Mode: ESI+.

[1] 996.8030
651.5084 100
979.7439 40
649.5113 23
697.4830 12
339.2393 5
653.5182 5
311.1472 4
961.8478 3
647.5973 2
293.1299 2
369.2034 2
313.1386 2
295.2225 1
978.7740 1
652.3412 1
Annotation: The ion is C65H106NO6+. RT 27.0 min.

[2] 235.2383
118.1229 100 C6H16NO+
132.1386 5 C7H18NO+
232.9058 2
145.1695 1
Annotation: Best ion formula, uncertain: C12H31N2O2+. RT 27.1 min.

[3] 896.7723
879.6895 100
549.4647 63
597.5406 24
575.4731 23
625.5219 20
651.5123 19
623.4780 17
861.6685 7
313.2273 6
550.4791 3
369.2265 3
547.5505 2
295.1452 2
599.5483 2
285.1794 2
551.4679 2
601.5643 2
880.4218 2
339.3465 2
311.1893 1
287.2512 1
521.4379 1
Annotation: Best ion formula, uncertain: C57H102NO6+. Much of the strong signal is not assigned to this ion. RT 27.3 min.

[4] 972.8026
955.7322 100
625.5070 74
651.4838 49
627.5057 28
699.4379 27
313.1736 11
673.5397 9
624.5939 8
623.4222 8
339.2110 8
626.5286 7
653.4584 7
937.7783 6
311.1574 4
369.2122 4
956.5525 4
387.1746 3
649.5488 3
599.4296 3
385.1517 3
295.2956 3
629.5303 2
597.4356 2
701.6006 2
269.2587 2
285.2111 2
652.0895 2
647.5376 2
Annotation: Best ion formula, uncertain: C63H106NO6+. RT 27.2 min.

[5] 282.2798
282.2802 100 C18H36NO+ (precursor)
247.2429 21 C18H31+
265.2535 20 C18H33O+
97.1014 8 C7H13+
111.1171 7 C8H15+
114.0917 7 C6H12NO+
128.1073 6 C7H14NO+
149.1332 5 C11H17+
135.1172 5 C10H15+
95.0858 5 C7H11+
100.0760 5 C5H10NO+
121.1014 5 C9H13+
109.1016 5 C8H13+
163.1491 4
142.1231 4 C8H16NO+
156.1389 4 C9H18NO+
139.1121 4 C9H15O+
170.1548 3 C10H20NO+
123.1170 3 C9H15+
125.1326 3 C9H17+
97.0650 3 C6H9O+
125.0963 3 C8H13O+
198.1855 3 C12H24NO+
111.0807 3 C7H11O+
151.1487 2 C11H19+
153.1281 2 C10H17O+
177.1641 2
226.2172 2 C14H28NO+
Annotation: A weak lead: FA 18:1 amide, C18H35NO, [M+H]+. RT 27.2 min.

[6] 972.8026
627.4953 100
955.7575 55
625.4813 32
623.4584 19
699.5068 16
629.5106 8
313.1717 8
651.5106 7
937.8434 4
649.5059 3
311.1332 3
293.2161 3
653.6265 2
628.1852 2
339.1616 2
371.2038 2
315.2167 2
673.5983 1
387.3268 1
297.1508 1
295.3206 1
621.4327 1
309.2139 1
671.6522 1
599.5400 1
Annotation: Best ion formula, uncertain: C63H106NO6+. RT 27.4 min.

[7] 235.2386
118.1231 100 C6H16NO+
132.1390 7 C7H18NO+
180.8210 1
185.8302 1
Annotation: Best ion formula, uncertain: C12H31N2O2+. RT 27.3 min.

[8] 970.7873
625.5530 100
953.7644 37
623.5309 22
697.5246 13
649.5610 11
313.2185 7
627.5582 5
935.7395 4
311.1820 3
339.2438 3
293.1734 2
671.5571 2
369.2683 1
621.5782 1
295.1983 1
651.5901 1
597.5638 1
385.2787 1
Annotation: Best ion formula, uncertain: C63H104NO6+. RT 27.0 min.

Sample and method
Source: Homo sapiens
Acquired on: LTQ Orbitrap Velos
Study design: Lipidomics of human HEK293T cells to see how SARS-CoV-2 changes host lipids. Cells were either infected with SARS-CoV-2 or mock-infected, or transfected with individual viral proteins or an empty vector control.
Sample: strain: HEK293T-ACE2; treatment: SARS-CoV-2 infection (USA-WA1/2020); material: cells
Dataset: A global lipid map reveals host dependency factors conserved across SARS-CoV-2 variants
